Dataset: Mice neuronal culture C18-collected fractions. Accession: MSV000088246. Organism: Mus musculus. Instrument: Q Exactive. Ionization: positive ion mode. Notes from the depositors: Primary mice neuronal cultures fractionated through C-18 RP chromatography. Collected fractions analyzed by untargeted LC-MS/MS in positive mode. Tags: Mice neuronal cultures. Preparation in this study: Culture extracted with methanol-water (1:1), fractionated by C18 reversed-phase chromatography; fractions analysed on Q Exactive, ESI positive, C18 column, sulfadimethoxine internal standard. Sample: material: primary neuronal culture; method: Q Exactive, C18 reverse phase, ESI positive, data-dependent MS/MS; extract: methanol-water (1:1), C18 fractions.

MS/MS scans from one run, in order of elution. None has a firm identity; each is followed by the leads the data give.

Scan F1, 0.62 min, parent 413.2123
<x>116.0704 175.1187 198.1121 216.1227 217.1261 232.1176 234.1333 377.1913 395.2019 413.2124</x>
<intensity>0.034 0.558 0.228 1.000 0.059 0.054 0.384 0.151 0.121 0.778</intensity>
<ion>"" "" "C10H16NO3+" "C10H18NO4+ (loss of C6H15NO6)" "" "C10H18NO5+ (loss of C6H15NO5)" "C10H20NO5+ (loss of C6H13NO5)" "C16H29N2O8+ (loss of 2 H2O)" "C16H31N2O9+ (loss of H2O)" "precursor"</ion>
-> Ion C16H33N2O10+, likely [M+H]+ of C16H32N2O10; structure open. A better scan would help confirm this. Estimated probability 0.88.

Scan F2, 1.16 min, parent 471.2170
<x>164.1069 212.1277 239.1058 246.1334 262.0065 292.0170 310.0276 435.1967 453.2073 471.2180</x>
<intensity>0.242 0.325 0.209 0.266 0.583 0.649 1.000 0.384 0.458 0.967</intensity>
<ion>"C10H14NO+" "C11H18NO3+" "C16H15O2+" "C11H20NO5+" "" "" "" "C18H31N2O10+ (loss of 2 H2O)" "C18H33N2O11+ (loss of H2O)" "precursor"</ion>
-> Ion C18H35N2O12+, likely [M+H]+ of C18H34N2O12; structure open. A better scan would help confirm this. Estimated probability 0.84.
Ranked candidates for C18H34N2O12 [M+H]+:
- O=C(O)C(CCCCNCC(=O)C(O)C(O)C(O)CO)NCC(=O)C(O)C(O)C(O)CO, p=0.27
- NC(CCCCNCC(=O)C(O)C(OC1OC(CO)C(O)C(O)C1O)C(O)CO)C(=O)O, p=0.08
- NC(CCCCNCC1(O)OCC(O)C(OC2OC(CO)C(O)C(O)C2O)C1O)C(=O)O, p=0.03
- something else, p=0.62

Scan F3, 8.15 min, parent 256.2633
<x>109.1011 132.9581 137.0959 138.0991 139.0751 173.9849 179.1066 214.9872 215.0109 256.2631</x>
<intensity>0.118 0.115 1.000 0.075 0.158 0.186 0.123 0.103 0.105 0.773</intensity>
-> Formula candidates: C16H34NO+ 0.11.

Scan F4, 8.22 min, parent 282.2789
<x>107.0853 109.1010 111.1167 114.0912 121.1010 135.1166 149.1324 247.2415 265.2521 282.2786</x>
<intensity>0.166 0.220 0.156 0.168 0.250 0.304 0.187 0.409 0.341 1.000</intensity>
<ion>"C8H11+ (loss of C10H25NO)" "C8H13+ (loss of C10H23NO)" "C8H15+ (loss of C10H21NO)" "C6H12NO+ (loss of C12H24)" "C9H13+ (loss of C9H23NO)" "C10H15+ (loss of C8H21NO)" "C11H17+ (loss of C7H19NO)" "C18H31+ (loss of H2O + NH3)" "C18H33O+ (loss of NH3)" "precursor"</ion>
-> Tentatively the lipid FA 18:1 amide (C18H35NO, [M+H]+). Estimated probability 0.52.

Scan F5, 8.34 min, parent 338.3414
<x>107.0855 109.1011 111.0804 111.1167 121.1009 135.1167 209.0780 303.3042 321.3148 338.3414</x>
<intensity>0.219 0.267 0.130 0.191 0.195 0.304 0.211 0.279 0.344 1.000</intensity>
<ion>"C8H11+" "C8H13+" "C7H11O+" "C8H15+" "C9H13+" "C10H15+" "" "C22H39+ (loss of H2O + NH3)" "C22H41O+ (loss of NH3)" "precursor"</ion>
-> Tentatively the lipid FA 22:1 amide (C22H43NO, [M+H]+). Estimated probability 0.56.

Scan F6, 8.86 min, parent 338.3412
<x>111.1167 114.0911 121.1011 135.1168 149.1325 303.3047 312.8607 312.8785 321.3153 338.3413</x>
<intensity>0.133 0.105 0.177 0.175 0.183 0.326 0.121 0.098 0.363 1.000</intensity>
<ion>"C8H15+" "C6H12NO+" "C9H13+" "C10H15+" "C11H17+ (loss of C11H27NO)" "C22H39+ (loss of H2O + NH3)" "" "" "C22H41O+ (loss of NH3)" "precursor"</ion>
-> Tentatively the lipid FA 22:1 amide (C22H43NO, [M+H]+). Estimated probability 0.56.

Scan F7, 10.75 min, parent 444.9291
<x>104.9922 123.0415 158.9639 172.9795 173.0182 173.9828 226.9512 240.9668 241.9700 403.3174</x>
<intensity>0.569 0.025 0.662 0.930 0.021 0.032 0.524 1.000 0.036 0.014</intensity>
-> Likely inorganic or metal-containing ion. Estimated probability 0.80.

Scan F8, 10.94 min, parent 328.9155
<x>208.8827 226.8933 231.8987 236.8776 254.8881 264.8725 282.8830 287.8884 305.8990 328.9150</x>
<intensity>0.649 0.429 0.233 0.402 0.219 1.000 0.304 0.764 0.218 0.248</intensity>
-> Likely inorganic or metal-containing ion. Estimated probability 0.80.

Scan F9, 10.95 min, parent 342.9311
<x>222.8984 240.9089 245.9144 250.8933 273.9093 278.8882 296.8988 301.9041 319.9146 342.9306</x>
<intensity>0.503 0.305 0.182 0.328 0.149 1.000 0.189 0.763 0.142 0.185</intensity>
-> Likely inorganic or metal-containing ion. Estimated probability 0.80.

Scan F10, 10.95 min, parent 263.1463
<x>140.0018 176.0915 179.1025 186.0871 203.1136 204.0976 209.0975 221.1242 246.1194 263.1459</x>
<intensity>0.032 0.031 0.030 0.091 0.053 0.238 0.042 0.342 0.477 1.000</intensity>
<ion>"" "" "C6H15N2O4+ (loss of C2H4N4)" "C7H12N3O3+ (loss of CH7N3O)" "C7H15N4O3+ (loss of CH4N2O)" "C7H14N3O4+ (loss of CH5N3)" "" "C7H17N4O4+ (loss of CH2N2)" "C8H16N5O4+ (loss of NH3)" "precursor"</ion>
-> Tentatively Streptidine, NC(N)=NC1C(O)C(O)C(O)C(N=C(N)N)C1O or a related isomer (C8H18N6O4, [M+H]+). Class: Organooxygen compounds. Estimated probability 0.51.
Ranked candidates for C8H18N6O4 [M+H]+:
- Streptidine, NC(N)=NC1C(O)C(O)C(O)C(N=C(N)N)C1O, p=0.33
- NN=CNC1C(O)C(O)C(O)C(N=C(N)N)C1O, p=0.05
- something else, p=0.62
